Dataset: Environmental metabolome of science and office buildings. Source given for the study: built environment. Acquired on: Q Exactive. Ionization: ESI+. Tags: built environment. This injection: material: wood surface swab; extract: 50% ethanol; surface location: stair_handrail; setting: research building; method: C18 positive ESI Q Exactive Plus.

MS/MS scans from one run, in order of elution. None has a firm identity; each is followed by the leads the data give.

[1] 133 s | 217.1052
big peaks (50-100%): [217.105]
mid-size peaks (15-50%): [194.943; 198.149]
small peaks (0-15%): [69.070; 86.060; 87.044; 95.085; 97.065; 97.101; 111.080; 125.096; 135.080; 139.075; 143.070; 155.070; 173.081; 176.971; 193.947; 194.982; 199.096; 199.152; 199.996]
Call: Tentative composition C9H14N4NaO+. A better scan would help confirm this.

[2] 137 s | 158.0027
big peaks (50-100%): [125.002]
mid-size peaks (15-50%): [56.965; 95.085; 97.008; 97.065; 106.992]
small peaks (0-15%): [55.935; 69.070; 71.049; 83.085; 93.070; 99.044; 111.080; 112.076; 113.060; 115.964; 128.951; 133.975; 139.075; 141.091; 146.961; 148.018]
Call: No formula scored well. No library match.

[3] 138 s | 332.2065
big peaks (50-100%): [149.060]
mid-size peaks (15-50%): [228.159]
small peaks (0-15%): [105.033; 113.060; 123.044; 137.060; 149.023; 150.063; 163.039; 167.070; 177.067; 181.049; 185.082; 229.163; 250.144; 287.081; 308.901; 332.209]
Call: Tentative composition C16H30NO6+. A better scan would help confirm this. (p = 0.78).
Annotated peaks: 105.033: C7H5O+ | 123.044: C7H7O2+ | 137.060: C8H9O2+ | 149.060: C9H9O2+ | 163.039: C9H7O3+ | 167.070: C9H11O3+ | 181.049: C9H9O4+ | 228.159: C12H22NO3+ | 332.209: precursor

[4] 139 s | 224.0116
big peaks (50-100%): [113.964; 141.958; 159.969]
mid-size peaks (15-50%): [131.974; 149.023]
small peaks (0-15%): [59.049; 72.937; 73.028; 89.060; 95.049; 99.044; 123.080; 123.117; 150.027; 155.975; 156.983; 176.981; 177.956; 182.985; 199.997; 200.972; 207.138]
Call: Likely iron adduct ion: FeC7H10N3O2+. (p = 0.86)

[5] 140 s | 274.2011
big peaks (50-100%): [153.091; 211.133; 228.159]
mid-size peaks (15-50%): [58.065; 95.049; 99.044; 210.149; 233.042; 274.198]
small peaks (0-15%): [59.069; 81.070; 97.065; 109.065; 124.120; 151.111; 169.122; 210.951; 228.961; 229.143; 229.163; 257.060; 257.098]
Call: Tentative composition C14H28NO4+. (p = 0.81).
Annotated peaks: 81.070: C6H9+ | 95.049: C6H7O+ | 97.065: C6H9O+ | 99.044: C5H7O2+ | 109.065: C7H9O+ | 169.122: C10H17O2+ | 210.149: C12H20NO2+ loss of C2H8O2 | 211.133: C12H19O3+ loss of C2H9NO | 228.159: C12H22NO3+ loss of C2H6O | 229.143: C12H21O4+ loss of C2H7N | 274.198: precursor

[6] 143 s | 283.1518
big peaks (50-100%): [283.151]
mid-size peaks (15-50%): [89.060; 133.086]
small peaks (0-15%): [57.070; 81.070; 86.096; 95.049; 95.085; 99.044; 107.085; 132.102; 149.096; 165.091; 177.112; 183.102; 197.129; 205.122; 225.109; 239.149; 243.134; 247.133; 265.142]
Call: Mass differences fit H2O to 265.142. By mass alone: 149.096 C10H13O+, 133.086 C6H13O3+, 132.102 C6H14NO2+, 107.085 C8H11+, 99.044 C5H7O2+, 95.085 C7H11+, 89.060 C4H9O2+, 86.096 C5H12N+, 81.070 C6H9+, 57.070 C4H9+. No formula scored well. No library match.

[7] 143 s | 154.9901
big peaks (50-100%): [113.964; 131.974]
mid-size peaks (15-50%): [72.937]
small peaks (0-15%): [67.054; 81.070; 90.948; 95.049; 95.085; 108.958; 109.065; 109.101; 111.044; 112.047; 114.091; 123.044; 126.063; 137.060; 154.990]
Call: Reads as inorganic or metal-containing ion. (p = 0.80)

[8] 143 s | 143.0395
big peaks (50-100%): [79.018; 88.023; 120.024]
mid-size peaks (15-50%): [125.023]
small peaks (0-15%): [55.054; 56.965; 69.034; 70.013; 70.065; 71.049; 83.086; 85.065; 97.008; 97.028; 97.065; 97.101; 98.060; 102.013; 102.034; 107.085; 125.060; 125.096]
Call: By mass alone: 98.060 C5H8NO+, 97.065 C6H9O+, 71.049 C4H7O+. No formula scored well. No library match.

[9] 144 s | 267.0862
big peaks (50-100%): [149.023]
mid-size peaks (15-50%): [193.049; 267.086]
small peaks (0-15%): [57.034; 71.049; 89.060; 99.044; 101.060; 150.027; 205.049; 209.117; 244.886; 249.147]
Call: Likely formula C13H14O6 ([M+H]+, ion C13H15O6+). (p = 0.79).
Annotated peaks: 57.034: C3H5O+ | 149.023: C8H5O3+ | 193.049: C10H9O4+ loss of C3H6O2 | 205.049: C11H9O4+ loss of C2H6O2 | 267.086: precursor
Chance of each structure for C13H14O6 [M+H]+: O=C(OCCO)c1ccccc1C(=O)OCC1CO1, p=35% | not listed, p=65%

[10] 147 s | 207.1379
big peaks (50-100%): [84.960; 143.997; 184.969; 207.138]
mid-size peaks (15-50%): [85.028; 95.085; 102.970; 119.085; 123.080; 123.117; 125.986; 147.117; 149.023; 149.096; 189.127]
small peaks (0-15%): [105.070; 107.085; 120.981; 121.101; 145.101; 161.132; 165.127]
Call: Ion formula C13H19O2+; adduct and structure open. (p = 1.00).
Annotated peaks: 85.028: C4H5O2+ | 95.085: C7H11+ | 105.070: C8H9+ | 107.085: C8H11+ | 119.085: C9H11+ loss of C4H8O2 | 121.101: C9H13+ loss of C4H6O2 | 123.080: C8H11O+ loss of C5H8O | 123.117: C9H15+ loss of C4H4O2 | 145.101: C11H13+ loss of C2H6O2 | 147.117: C11H15+ loss of C2H4O2 | 149.096: C10H13O+ loss of C3H6O | 161.132: C12H17+ loss of CH2O2 | 165.127: C11H17O+ loss of C2H2O | 189.127: C13H17O+ loss of H2O | 207.138: precursor

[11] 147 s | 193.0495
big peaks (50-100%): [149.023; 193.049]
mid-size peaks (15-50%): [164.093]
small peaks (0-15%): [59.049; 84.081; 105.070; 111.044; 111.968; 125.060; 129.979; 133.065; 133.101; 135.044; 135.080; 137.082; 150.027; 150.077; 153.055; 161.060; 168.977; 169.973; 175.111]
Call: Tentative composition C10H9O4+. (p = 0.81).
Annotated peaks: 111.044: C6H7O2+ loss of C4H2O2 | 149.023: C8H5O3+ loss of C2H4O | 193.049: precursor

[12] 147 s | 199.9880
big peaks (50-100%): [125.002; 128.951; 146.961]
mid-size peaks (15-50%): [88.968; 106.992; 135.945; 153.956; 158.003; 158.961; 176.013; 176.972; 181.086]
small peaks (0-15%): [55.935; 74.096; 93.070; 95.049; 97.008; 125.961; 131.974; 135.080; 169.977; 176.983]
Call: Likely iron adduct ion: FeC5H8N2O3+. (p = 0.95)

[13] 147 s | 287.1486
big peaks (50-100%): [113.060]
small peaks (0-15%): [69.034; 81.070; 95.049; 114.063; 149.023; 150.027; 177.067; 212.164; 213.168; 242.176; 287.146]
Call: [M+H]+ of C14H22O6; a weak lead is C=C(C)C(=O)OCCOCCOCCOC(=O)C(=C)C or something close to it. (p = 0.51).
Annotated peaks: 69.034: C4H5O+ | 113.060: C6H9O2+ | 149.023: C8H5O3+ | 287.146: precursor
Chance of each structure for C14H22O6 [M+H]+: C=C(C)C(=O)OCCOCCOCCOC(=O)C(=C)C, p=41% | not listed, p=59%

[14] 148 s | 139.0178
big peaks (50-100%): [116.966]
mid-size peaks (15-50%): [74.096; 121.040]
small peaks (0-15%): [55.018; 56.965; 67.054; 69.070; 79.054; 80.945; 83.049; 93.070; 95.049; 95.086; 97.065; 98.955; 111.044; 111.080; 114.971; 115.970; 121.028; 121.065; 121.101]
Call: No formula scored well. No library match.

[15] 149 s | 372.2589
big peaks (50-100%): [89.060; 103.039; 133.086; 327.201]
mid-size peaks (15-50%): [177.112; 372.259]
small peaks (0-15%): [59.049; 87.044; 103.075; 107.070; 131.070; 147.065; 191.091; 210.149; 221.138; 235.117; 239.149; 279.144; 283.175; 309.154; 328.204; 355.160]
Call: Likely formula C16H34O8 ([M+NH4]+, ion C16H38NO8+). (p = 0.83).
Annotated peaks: 59.049: C3H7O+ | 87.044: C4H7O2+ | 89.060: C4H9O2+ | 103.039: C4H7O3+ | 103.075: C5H11O2+ | 107.070: C4H11O3+ | 131.070: C6H11O3+ | 133.086: C6H13O3+ | 147.065: C6H11O4+ | 177.112: C8H17O4+ | 191.091: C8H15O5+ | 239.149: C10H23O6+ | 283.175: C12H27O7+ loss of C4H11NO | 327.201: C14H31O8+ loss of C2H7N | 372.259: precursor
Chance of each structure for C16H34O8 [M+NH4]+: CCOCCOCCOCCOCCOCCOCCOCCO, p=13% | not listed, p=87%

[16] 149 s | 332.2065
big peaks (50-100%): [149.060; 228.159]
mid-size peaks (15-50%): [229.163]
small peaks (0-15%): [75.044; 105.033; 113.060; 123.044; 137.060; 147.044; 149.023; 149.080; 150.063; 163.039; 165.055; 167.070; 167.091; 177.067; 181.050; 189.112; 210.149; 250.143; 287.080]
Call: Tentative composition C16H30NO6+. A better scan would help confirm this. (p = 0.76).
Annotated peaks: 105.033: C7H5O+ | 123.044: C7H7O2+ | 149.023: C8H5O3+ | 149.060: C9H9O2+ | 163.039: C9H7O3+ | 181.050: C9H9O4+ | 228.159: C12H22NO3+ | 250.143: C14H20NO3+ loss of C2H10O3

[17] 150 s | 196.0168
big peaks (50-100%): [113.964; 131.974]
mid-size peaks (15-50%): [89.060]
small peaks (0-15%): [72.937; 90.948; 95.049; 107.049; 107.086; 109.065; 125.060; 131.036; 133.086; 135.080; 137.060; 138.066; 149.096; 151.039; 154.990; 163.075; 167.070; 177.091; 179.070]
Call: Likely iron adduct ion: FeC6H10N3O+. (p = 0.73)

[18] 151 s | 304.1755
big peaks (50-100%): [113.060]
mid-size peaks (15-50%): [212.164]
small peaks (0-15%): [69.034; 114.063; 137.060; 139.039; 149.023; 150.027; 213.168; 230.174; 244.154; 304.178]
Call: [M+NH4]+ of C14H22O6; best candidate, uncertain: C=C(C)C(=O)OCCOCCOCCOC(=O)C(=C)C. (p = 0.64).
Annotated peaks: 113.060: C6H9O2+ | 137.060: C8H9O2+ | 212.164: C12H22NO2+ loss of C2H4O4 | 230.174: C12H24NO3+ loss of C2H2O3 | 304.178: precursor
Chance of each structure for C14H22O6 [M+NH4]+: C=C(C)C(=O)OCCOCCOCCOC(=O)C(=C)C, p=64% | 9,10-dihydro-(6R,11R,12R,14R)-colletodiol, CC1CC(O)C(O)CCC(=O)OC(C)CC=CC(=O)O1, p=3% | 8-[2-(2-methylprop-2-enoyloxy)ethoxy]-8-oxooctanoic acid, C=C(C)C(=O)OCCOC(=O)CCCCCCC(=O)O, p=3% | not listed, p=30%

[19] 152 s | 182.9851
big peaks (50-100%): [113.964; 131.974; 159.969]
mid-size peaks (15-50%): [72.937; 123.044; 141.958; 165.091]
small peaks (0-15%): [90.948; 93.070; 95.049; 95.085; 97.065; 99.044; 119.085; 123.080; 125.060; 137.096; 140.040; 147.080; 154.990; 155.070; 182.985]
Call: Likely iron adduct ion: FeC5H7N2O2+. A better scan would help confirm this. (p = 0.92)

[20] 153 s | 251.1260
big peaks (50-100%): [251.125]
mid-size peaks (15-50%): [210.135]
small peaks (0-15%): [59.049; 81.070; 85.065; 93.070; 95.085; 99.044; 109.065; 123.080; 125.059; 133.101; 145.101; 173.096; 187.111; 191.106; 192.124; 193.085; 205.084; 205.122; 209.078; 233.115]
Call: Tentative composition C12H20NaO4+. Another ion of the same compound would help confirm this. (p = 0.74).
Annotated peaks: 59.049: C3H7O+ | 81.070: C6H9+ | 85.065: C5H9O+ | 93.070: C7H9+ | 95.085: C7H11+ | 99.044: C5H7O2+ | 109.065: C7H9O+ | 123.080: C8H11O+ | 125.059: C7H9O2+ | 133.101: C10H13+ | 145.101: C11H13+ | 173.096: C12H13O+ loss of H7NaO3 | 191.106: C12H15O2+ loss of H5NaO2 | 209.078: C9H14NaO4+ loss of C3H6 | 233.115: C12H18NaO3+ loss of H2O | 251.125: precursor

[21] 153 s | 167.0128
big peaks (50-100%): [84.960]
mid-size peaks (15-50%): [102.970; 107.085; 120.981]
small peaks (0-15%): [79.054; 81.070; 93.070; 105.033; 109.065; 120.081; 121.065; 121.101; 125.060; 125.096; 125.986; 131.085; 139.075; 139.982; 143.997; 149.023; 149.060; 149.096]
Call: Reads as inorganic or metal-containing ion. A better scan would help confirm this. (p = 0.78)

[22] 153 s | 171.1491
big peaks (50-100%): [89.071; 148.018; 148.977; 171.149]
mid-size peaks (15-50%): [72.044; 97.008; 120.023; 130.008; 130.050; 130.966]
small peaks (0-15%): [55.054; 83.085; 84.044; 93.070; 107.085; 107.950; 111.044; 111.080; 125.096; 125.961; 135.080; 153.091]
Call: Tentative composition C9H19N2O+. A better scan would help confirm this. Some main peaks are unassigned, so the spectrum may be mixed.
